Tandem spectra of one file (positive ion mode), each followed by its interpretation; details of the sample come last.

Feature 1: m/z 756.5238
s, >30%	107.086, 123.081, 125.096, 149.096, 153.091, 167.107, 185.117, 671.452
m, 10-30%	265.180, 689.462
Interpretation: C41H74NO11+; most likely C41H70O11 as [M+NH4]+. No structure assigned. (p = 1.00). It comes off at 880 s.
Peak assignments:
671.452 C40H63O8+ (CH11NO3 lost)
265.180 C16H25O3+
185.117 C10H17O3+
167.107 C10H15O2+
153.091 C9H13O2+
149.096 C10H13O+
125.096 C8H13O+
123.081 C8H11O+
107.086 C8H11+
Candidates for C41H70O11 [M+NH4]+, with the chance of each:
COC1CC(CC2CCC(C)C(C(C)C(=O)O)O2)OC2(OC(C)(C3CCC(C)(C4OC(C5OC(CO)(OC)C(C)CC5C)CC4C)O3)CC2C)C1C (0.08)
COCC1(O)OC(C2CC(C)C(C3(C)CCC(C4(C)CC(C)C5(OC(CC6CCC(C)C(C(C)C(=O)O)O6)CC(OC)C5C)O4)O3)O2)C(C)CC1C (0.04)
COC(=O)C(C)C1OC(CC2CC(OC)C(C)C3(O2)OC(C)(C2CCC(C)(C4OC(C5OC(O)(CO)C(C)CC5C)CC4C)O2)CC3C)CCC1C (in silico) (0.04)
COC1CC(CC(O)CCC(C)C=C(C)C(=O)O)OC2(OC(C)(C3CCC(C)(C4OC(C5OC(OC)(OC)C(C)CC5C)CC4C)O3)CC2C)C1C (0.04)
not listed (0.80)

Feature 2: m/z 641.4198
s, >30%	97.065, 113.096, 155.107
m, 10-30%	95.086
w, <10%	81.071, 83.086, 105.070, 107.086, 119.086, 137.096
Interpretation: [M+H]+ of C42H56O5; best candidate, uncertain: Crassostreaxanthin A acetate, CC(=O)CC1CC(C)C(C)(CC(=O)C(C)=CC=CC(C)=CC=CC=C(C)C=CC=C(C)C#CC2=C(C)CC(OC(C)=O)CC2(C)C)O1. (p = 0.51). It comes off at 899 s.
Peak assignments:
155.107 C9H15O2+
113.096 C7H13O+
97.065 C6H9O+
95.086 C7H11+
Candidates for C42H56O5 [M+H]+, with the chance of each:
Crassostreaxanthin A acetate, CC(=O)CC1CC(C)C(C)(CC(=O)C(C)=CC=CC(C)=CC=CC=C(C)C=CC=C(C)C#CC2=C(C)CC(OC(C)=O)CC2(C)C)O1 (0.51)
not listed (0.49)

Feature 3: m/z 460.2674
s, >30%	119.086
m, 10-30%	135.081
w, <10%	81.070, 91.055, 95.086, 107.086, 109.102, 281.138, 415.212
Interpretation: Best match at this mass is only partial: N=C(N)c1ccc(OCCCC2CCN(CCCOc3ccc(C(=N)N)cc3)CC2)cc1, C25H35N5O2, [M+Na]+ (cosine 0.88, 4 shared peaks). Small ions: 135.081 C9H11O+, 119.086 C9H11+, 107.086 C8H11+. It comes off at 879 s.

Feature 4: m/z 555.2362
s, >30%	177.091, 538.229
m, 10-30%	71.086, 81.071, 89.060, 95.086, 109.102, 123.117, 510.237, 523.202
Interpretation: C33H32N4NaO3+; most likely C33H32N4O3 as [M+Na]+. No structure assigned. Another ion of the same compound would help confirm this. (p = 0.71). It comes off at 887 s.
Peak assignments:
177.091 C11H13O2+
123.117 C9H15+
109.102 C8H13+
95.086 C7H11+
81.071 C6H9+
71.086 C5H11+

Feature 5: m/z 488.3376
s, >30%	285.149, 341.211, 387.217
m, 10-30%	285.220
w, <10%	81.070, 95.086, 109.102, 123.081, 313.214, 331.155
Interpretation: Small ions: 123.081 C8H11O+, 109.102 C8H13+, 95.086 C7H11+. It comes off at 867 s.

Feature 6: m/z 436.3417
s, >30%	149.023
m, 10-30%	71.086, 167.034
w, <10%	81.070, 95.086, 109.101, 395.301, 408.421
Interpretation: C26H46NO4+; most likely C26H42O4 as [M+NH4]+. No structure assigned. (p = 0.81). It comes off at 888 s.
Peak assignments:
167.034 C8H7O4+
149.023 C8H5O3+
71.086 C5H11+
Candidates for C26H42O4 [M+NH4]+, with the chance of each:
Dinonyl phthalate, CCCCCCCCCOC(=O)c1ccccc1C(=O)OCCCCCCCCC (0.10)
dinonan-2-yl benzene-1,3-dicarboxylate, CCCCCCCC(C)OC(=O)c1cccc(C(=O)OC(C)CCCCCCC)c1 (0.03)
Di(2,6-dimethyl-4-heptyl) phthalate, CC(C)CC(CC(C)C)OC(=O)c1ccccc1C(=O)OC(CC(C)C)CC(C)C (0.03)
not listed (0.84)

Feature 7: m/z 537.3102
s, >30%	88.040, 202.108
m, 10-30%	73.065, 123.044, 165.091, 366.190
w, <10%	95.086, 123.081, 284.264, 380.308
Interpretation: Tentative formulas, best first: C27H45N4O5S+ 0.20. Small ions: 123.081 C8H11O+, 123.044 C7H7O2+, 95.086 C7H11+, 88.040 C3H6NO2+, 73.065 C4H9O+. It comes off at 866 s.

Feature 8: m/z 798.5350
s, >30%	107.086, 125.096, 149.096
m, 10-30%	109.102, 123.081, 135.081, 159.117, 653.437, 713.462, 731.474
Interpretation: [M+NH4]+ of C43H72O12; a weak lead is COC(=O)C(C)C1OC(CC2CC(OC)C(C)C3(O2)OC(C)(C2CCC(C)(C4OC(C5OC(O)(COC(C)=O)C(C)CC5C)CC4C)O2)CC3C)CCC1C or something close to it. (p = 0.51). It comes off at 892 s.
Peak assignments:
731.474 C42H67O10+ (CH9NO2 lost)
713.462 C42H65O9+ (CH11NO3 lost)
159.117 C12H15+
149.096 C10H13O+
135.081 C9H11O+
125.096 C8H13O+
123.081 C8H11O+
109.102 C8H13+
107.086 C8H11+
Candidates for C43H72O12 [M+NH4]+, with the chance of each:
COC(=O)C(C)C1OC(CC2CC(OC)C(C)C3(O2)OC(C)(C2CCC(C)(C4OC(C5OC(O)(COC(C)=O)C(C)CC5C)CC4C)O2)CC3C)CCC1C (0.27)
COC1CC(CC2CCC(C)C(C(C)C(=O)O)O2)OC2(OC(C)(C3CCC(C)(C4OC(C5OC(COC(C)=O)(OC)C(C)CC5C)CC4C)O3)CC2C)C1C (in silico) (0.03)
not listed (0.70)

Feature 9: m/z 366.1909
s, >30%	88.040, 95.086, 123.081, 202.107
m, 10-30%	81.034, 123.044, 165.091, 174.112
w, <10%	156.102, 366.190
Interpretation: [M+H]+ of C19H27NO6; best candidate, uncertain: Harzianic acid, CCCC=CC=CC(O)=C1C(=O)C(CC(O)(C(=O)O)C(C)C)N(C)C1=O. (p = 0.54). It comes off at 881 s.
Peak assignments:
366.190 C19H28NO6+ precursor
202.107 C9H16NO4+
174.112 C8H16NO3+
165.091 C10H13O2+
156.102 C8H14NO2+
123.081 C8H11O+
123.044 C7H7O2+
95.086 C7H11+
88.040 C3H6NO2+
81.034 C5H5O+
Candidates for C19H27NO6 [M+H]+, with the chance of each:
Harzianic acid, CCCC=CC=CC(O)=C1C(=O)C(CC(O)(C(=O)O)C(C)C)N(C)C1=O (0.54)
not listed (0.46)

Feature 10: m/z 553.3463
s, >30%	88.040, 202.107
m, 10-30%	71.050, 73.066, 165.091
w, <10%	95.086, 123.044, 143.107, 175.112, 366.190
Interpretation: Tentative formulas, best first: C27H50N2NaO8+ 0.22. Small ions: 143.107 C8H15O2+, 123.044 C7H7O2+, 88.040 C3H6NO2+. It comes off at 898 s.

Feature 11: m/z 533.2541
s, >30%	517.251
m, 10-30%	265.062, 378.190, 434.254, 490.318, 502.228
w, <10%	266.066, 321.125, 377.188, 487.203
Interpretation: Ion formula probably C33H33N4O3+. A better scan would help confirm this. Some main peaks are unassigned, so the spectrum may be mixed. It comes off at 886 s.

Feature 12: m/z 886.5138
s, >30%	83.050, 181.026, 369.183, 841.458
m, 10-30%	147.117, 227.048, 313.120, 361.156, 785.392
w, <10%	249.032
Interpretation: Mass differences fit C2H7N to 841.458. Small ions: 147.117 C11H15+, 83.050 C5H7O+. It comes off at 895 s.

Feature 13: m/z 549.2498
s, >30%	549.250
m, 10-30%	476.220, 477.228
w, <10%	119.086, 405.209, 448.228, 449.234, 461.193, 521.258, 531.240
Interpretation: Small ions: 119.086 C9H11+. It comes off at 874 s.

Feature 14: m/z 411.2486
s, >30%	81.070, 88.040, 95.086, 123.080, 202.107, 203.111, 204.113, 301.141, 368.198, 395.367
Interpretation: Small ions: 95.086 C7H11+, 88.040 C3H6NO2+, 81.070 C6H9+. It comes off at 890 s.

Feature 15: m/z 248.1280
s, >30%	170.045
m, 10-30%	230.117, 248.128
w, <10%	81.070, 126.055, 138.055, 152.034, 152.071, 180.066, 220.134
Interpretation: The ion is C14H18NO3+. Some main peaks are unassigned, so the spectrum may be mixed. It comes off at 877 s.

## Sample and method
Study organism: Streptomyces
MS platform: Q Exactive
Extract: methanol
Study: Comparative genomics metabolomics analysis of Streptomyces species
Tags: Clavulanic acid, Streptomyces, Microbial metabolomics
